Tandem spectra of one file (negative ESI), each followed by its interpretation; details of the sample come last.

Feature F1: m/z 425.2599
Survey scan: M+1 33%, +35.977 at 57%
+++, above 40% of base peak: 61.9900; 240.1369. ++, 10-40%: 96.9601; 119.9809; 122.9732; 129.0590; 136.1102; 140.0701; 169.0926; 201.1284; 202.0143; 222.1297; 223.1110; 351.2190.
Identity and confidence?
Unassigned. Observed at 49 s.

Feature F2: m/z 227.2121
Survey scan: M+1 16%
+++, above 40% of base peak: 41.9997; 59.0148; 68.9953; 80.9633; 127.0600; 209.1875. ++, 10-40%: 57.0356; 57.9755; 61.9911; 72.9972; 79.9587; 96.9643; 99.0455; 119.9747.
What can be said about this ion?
Low-mass fragments fit 57.0356 C3H5O-. Observed at 36 s.

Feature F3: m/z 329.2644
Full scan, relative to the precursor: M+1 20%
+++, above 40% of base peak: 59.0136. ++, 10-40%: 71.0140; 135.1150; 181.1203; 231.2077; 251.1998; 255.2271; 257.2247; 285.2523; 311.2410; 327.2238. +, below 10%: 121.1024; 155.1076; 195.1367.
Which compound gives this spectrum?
Low-mass fragments fit 71.0140 C3H3O2-, 59.0136 C2H3O2-. Observed at 41 s.

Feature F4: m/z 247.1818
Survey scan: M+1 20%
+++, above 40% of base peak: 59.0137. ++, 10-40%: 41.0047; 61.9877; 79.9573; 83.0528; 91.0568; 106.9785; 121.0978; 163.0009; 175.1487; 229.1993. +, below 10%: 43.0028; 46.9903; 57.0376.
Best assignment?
Low-mass fragments fit 91.0568 C7H7-, 41.0047 C2HO-. Tentative formulas, best first: C13H28O2P- 0.10. Observed at 45 s.

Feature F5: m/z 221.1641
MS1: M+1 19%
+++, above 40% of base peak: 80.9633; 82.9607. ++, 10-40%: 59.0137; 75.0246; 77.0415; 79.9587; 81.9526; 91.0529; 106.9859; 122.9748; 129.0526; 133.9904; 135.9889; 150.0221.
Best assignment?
Not annotated. Observed at 46 s.

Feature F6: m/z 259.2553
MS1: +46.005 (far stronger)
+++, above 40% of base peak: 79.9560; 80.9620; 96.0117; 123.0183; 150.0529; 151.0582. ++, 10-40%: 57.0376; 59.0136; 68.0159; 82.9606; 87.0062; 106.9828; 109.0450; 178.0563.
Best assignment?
Low-mass fragments fit 59.0136 C2H3O2-. Observed at 41 s.

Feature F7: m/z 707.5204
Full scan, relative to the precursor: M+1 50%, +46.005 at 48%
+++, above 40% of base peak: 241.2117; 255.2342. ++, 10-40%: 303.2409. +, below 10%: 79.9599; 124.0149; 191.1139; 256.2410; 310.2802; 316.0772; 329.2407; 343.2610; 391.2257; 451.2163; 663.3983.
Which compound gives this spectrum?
Best ion formula, uncertain: C38H76O9P-. Confidence 0.54. Observed at 40 s.
Fragment ions: m/z 255.2342 C16H31O2- | m/z 391.2257 C19H36O6P-

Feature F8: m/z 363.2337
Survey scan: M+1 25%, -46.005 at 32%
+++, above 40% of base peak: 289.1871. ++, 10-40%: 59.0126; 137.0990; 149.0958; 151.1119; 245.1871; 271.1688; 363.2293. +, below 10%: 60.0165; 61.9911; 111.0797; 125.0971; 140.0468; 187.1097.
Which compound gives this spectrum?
Unassigned. Observed at 36 s.

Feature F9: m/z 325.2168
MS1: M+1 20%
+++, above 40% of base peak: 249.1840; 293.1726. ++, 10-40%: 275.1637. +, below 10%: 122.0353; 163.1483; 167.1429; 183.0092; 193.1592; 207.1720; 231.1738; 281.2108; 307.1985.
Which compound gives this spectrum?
Best ion formula, uncertain: C22H29O2-. This spectrum alone may not be enough to confirm it. Some main peaks are unassigned, so the spectrum may be mixed. Observed at 47 s.

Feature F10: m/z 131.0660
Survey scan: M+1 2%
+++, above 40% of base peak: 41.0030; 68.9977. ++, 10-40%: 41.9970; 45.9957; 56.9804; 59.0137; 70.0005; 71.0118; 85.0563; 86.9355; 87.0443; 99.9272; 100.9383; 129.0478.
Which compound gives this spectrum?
No annotation. Observed at 47 s.

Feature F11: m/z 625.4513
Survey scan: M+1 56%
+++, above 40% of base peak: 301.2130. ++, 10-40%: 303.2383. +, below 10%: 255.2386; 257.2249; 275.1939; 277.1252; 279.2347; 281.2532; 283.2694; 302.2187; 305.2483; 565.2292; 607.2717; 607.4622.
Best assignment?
Tentative formulas, best first: C33H61N4O7- 0.11. Observed at 43 s.

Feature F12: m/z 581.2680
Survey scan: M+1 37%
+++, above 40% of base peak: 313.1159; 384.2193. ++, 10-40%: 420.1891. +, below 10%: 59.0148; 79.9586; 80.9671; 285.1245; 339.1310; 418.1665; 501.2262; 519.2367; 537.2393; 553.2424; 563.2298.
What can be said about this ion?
Tentative formulas, best first: C33H39F2N2O3S- 0.37. Observed at 39 s.

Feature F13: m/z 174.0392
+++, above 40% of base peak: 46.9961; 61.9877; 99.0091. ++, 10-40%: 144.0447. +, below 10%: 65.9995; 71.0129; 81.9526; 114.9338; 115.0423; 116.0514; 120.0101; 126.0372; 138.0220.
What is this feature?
Neutral losses: C2H5NO2 to 99.0091. Low-mass fragments fit 71.0129 C3H3O2-. Observed at 36 s.

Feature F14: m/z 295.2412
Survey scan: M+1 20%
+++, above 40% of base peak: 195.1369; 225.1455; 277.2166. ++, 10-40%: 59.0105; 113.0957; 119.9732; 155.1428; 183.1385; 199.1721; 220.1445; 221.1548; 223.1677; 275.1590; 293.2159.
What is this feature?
Unassigned. Observed at 47 s.

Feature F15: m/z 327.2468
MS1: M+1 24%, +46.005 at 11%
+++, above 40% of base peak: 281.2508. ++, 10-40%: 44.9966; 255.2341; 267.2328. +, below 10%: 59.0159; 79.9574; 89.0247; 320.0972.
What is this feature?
Low-mass fragments fit 89.0247 C3H5O3-, 59.0159 C2H3O2-. Observed at 42 s.

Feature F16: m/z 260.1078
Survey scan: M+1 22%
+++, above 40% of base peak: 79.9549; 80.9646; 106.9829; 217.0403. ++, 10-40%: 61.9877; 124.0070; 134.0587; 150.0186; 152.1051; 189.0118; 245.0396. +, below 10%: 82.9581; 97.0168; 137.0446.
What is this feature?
No annotation. Observed at 42 s.

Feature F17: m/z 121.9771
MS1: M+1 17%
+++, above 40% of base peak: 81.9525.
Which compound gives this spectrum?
Reads as inorganic or metal-containing ion. A better scan would help confirm this. Confidence 0.78. Observed at 38 s.

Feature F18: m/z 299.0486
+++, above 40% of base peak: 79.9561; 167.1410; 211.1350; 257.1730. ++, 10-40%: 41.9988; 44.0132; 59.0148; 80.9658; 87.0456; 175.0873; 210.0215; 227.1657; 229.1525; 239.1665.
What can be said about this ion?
Low-mass fragments fit 87.0456 C4H7O2-, 59.0148 C2H3O2-. The spectrum may be mixed. Observed at 48 s.

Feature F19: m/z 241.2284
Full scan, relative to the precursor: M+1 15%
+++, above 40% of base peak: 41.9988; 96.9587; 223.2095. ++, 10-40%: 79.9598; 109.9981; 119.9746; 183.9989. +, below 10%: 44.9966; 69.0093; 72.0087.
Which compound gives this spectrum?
No annotation. Observed at 44 s.

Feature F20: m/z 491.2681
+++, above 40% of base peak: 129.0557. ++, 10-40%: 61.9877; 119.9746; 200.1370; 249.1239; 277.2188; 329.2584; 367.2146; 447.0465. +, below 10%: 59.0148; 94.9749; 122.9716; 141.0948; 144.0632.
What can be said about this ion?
Low-mass fragments fit 141.0948 C8H13O2-, 59.0148 C2H3O2-. Observed at 48 s.

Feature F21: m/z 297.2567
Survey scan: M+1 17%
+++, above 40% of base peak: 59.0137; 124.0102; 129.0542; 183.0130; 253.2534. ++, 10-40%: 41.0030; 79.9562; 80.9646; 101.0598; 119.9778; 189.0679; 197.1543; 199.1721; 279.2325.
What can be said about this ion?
Low-mass fragments fit 59.0137 C2H3O2-, 41.0030 C2HO-. Observed at 46 s.

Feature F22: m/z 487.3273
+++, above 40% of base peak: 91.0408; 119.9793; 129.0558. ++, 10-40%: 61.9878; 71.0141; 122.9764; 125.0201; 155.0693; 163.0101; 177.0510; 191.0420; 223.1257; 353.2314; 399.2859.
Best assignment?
Low-mass fragments fit 91.0408 C3H7O3-, 71.0141 C3H3O2-. Observed at 49 s.

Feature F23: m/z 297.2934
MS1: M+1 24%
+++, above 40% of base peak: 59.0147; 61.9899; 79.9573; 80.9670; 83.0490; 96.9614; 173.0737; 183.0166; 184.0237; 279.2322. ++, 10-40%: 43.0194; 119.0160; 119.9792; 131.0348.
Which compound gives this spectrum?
Low-mass fragments fit 59.0147 C2H3O2-, 43.0194 C2H3O-. Observed at 37 s.

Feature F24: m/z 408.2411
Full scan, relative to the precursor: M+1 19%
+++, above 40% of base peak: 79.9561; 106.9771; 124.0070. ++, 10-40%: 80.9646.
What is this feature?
Best ion formula, uncertain: C19H38NO6S-. Observed at 36 s.

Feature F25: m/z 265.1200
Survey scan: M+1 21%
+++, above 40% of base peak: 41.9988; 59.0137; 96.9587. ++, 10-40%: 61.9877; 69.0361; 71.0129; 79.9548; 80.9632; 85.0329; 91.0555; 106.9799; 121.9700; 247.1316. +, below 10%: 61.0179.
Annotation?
Low-mass fragments fit 71.0129 C3H3O2-, 59.0137 C2H3O2-. Observed at 37 s.

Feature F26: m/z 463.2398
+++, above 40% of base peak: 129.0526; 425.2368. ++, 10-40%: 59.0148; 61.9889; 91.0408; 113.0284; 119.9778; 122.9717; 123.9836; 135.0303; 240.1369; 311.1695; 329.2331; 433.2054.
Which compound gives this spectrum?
Low-mass fragments fit 91.0408 C3H7O3-, 59.0148 C2H3O2-. Observed at 49 s.

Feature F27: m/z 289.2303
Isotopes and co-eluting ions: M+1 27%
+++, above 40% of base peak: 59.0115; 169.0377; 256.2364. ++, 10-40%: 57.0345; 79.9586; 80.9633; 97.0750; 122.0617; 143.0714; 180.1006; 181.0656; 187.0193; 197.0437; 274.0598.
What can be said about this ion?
Low-mass fragments fit 57.0345 C3H5O-. Observed at 43 s.

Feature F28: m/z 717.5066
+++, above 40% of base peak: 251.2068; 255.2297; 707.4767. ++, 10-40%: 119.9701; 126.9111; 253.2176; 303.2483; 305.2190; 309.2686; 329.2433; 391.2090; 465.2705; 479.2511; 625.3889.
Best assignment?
Best ion formula, uncertain: C39H74O9P-. Observed at 40 s.

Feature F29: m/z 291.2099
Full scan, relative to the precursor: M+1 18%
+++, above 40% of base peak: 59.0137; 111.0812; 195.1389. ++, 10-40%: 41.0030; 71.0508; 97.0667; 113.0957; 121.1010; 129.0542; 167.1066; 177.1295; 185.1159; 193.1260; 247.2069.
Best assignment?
Low-mass fragments fit 59.0137 C2H3O2-, 41.0030 C2HO-. Observed at 47 s.

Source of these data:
Species: Haliotis discus hannai
Instrument: ABI Sciex 5600 TripleTOF
Material: hepatopancreas
Method: negative ion mode, HILIC
Acclimation: 30 °C for 62 days
Treatment: 31 °C acute heat for 3 hours
This injection: chromatography: HILIC; Acquity UPLC BEH Amide (100 x 2.1mm, 1.7µm); heat exposure: group H exposure to 31°C for 3hours
Data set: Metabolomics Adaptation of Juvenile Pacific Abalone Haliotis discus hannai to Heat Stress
